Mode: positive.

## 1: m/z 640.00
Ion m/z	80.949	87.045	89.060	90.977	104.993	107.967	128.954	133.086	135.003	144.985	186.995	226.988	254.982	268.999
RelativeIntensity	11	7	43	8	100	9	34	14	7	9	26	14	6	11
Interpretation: Likely inorganic or metal-containing ion. This scan alone may not settle the call. Estimated probability 0.78. RT = 6.1 min

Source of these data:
Sample origin: Ovis aries
Mass spectrometer: SYNAPT G2 HDMS (Waters)
Preparation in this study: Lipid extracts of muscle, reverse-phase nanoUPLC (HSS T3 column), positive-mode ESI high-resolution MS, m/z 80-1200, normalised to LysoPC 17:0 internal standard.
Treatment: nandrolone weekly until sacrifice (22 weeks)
Material: infraspinatus muscle
Method: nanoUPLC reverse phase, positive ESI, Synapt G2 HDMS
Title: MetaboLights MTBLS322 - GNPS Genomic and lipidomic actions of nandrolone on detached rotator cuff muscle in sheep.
